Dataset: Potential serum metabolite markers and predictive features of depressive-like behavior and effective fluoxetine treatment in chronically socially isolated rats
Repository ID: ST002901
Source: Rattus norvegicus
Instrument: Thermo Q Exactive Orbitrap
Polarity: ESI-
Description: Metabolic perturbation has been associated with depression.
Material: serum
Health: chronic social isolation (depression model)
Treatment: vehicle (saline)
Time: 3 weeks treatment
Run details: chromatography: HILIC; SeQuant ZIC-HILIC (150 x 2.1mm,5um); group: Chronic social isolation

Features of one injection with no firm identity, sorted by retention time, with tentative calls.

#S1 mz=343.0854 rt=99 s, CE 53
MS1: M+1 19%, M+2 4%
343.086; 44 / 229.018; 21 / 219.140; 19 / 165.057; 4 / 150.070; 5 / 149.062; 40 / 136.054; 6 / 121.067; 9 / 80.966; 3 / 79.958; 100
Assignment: C15H19O7S-; most likely C15H20O7S as [M-H]-. No structure assigned. Confidence 0.84.
Peak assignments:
- m/z 343.086 precursor
- m/z 229.018 C9H9O5S-
- m/z 219.140 C14H19O2-
- m/z 165.057 C9H9O3-
- m/z 149.062 C9H9O2-
Possible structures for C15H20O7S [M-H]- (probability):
- gamma-CEHC sulfate, Cc1c(OS(=O)(=O)O)cc2c(c1C)OC(C)(CCC(=O)O)CC2 (0.50)
- not listed (0.50)

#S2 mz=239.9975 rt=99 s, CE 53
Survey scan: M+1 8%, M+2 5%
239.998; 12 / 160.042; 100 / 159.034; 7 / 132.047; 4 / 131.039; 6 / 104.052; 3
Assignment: Best ion formula, uncertain: C9H6NO5S-. Confidence 0.81.
Peak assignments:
- m/z 239.998 precursor
- m/z 160.042 C9H6NO2- (SO3 lost)

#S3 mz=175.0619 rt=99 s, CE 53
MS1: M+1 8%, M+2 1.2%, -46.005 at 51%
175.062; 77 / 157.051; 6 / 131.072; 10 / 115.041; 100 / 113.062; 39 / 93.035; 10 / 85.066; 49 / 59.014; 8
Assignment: Precursor loses CO2 to 131.072, C2H4O2 to 115.041. Formula: undetermined. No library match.

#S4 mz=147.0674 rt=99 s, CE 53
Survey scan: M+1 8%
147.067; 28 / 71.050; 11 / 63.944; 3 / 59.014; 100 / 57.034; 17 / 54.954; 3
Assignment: Best ion formula, uncertain: C6H11O4-. Confidence 0.88.
Peak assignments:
- m/z 147.067 precursor
- m/z 71.050 C4H7O- (C2H4O3 lost)
- m/z 59.014 C2H3O2- (C4H8O2 lost)
- m/z 57.034 C3H5O- (C3H6O3 lost)
Possible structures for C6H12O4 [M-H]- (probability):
- Mevalonate, CC(O)(CCO)CC(=O)O (0.18)
- hex-4-ene-1,2,3,4-tetrol, CC=C(O)C(O)C(O)CO (0.03)
- not listed (0.79)

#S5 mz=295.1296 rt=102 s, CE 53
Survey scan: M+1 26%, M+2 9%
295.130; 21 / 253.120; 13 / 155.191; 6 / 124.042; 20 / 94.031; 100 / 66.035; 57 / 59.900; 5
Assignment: Best ion formula, uncertain: C14H19N2O5-. Confidence 0.60.
Peak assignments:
- m/z 295.130 precursor
- m/z 253.120 C12H17N2O4- (C2H2O lost)
- m/z 124.042 C6H6NO2-
- m/z 94.031 C5H4NO-
- m/z 66.035 C4H4N-
Possible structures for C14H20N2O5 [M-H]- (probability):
- CC(=O)NC(CCCCn1c(C=O)ccc1CO)C(=O)O (in silico) (0.15)
- not listed (0.85)

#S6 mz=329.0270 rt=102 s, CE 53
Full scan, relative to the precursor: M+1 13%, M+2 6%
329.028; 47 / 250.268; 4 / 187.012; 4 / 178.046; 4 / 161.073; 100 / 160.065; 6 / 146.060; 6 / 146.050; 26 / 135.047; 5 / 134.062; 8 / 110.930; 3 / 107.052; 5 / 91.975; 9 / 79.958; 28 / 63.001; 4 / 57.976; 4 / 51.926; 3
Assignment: Best ion formula, uncertain: C12H13N2O5S2-. Confidence 0.66.
Peak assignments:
- m/z 329.028 precursor
- m/z 161.073 C9H9N2O-
- m/z 146.050 C8H6N2O-•
- m/z 134.062 C8H8NO-

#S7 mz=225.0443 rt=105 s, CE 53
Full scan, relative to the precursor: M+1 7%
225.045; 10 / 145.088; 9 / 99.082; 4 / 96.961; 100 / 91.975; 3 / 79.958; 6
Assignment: Reads as inorganic or metal-containing ion. Confidence 0.80.

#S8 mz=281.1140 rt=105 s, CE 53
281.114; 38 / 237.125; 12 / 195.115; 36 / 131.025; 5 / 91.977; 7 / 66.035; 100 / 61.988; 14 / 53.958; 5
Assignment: Precursor loses C3H2O3 to 195.115. Tentative formulas, best first: C13H17N2O5- (score 0.90, explains 77%). Assuming C13H17N2O5-: assigned ions: 237.125 C12H17N2O3-, 195.115 C10H15N2O2-, 66.035 C4H4N-. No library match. The spectrum may be mixed.

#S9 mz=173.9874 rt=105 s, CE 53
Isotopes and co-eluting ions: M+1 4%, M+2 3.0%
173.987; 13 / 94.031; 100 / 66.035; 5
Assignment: C5H4NO4S-; most likely C5H5NO4S as [M-H]-. No structure assigned. Confidence 0.88.
Peak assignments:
- m/z 173.987 precursor
- m/z 94.031 C5H4NO- (SO3 lost)
- m/z 66.035 C4H4N-
Possible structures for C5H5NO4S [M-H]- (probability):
- furan-2-ylmethylidenesulfamic acid, O=S(=O)(O)N=Cc1ccco1 (0.07)
- 2-oxopyridine-1-sulfonic acid, O=c1ccccn1S(=O)(=O)O (0.05)
- not listed (0.88)

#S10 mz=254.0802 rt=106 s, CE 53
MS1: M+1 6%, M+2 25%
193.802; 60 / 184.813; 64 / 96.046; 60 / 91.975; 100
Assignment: Likely pantothenic acid, CC(C)(CO)C(O)C(=O)NCCC(=O)O (C9H17NO5, [M+Cl]-). Likely class: Organooxygen compounds. A better scan would help confirm this. Confidence 0.89.
Peak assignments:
- m/z 96.046 C5H6NO-
Possible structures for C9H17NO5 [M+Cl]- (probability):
- pantothenic acid, CC(C)(CO)C(O)C(=O)NCCC(=O)O (0.89)
- not listed (0.11)

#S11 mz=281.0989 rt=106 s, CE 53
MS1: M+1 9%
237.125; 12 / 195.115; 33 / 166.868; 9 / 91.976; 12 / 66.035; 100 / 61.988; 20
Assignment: Tentative formulas, best first: C10H21N2O3S2- (score 0.32, explains 79%). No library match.

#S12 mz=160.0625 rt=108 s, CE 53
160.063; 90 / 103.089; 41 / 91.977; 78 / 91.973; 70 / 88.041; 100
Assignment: Best ion formula, uncertain: C7H6N5-. Much of the strong signal is not assigned to this ion.

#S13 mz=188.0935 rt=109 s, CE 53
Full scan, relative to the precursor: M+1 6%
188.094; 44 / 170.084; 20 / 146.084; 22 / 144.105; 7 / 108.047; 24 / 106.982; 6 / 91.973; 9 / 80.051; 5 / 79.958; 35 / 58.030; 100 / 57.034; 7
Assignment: C8H14NO4-; most likely C8H15NO4 as [M-H]-. No structure assigned. Likely class: Carboxylic acids and derivatives. Confidence 0.90.
Peak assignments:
- m/z 188.094 precursor
- m/z 170.084 C8H12NO3- (H2O lost)
- m/z 80.051 C5H6N-
- m/z 58.030 C2H4NO-
- m/z 57.034 C3H5O-

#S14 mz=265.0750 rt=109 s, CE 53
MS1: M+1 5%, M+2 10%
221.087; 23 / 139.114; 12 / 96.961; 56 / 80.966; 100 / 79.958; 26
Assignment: Best ion formula, uncertain: C10H17O6S-. Confidence 0.79.
Peak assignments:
- m/z 221.087 C9H17O4S- (CO2 lost)
- m/z 139.114 C9H15O-
- m/z 96.961 HO4S-
- m/z 80.966 HO3S-

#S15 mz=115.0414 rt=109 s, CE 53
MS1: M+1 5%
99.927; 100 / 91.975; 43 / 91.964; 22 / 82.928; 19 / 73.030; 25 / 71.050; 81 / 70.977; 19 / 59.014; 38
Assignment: Formula: undetermined. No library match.
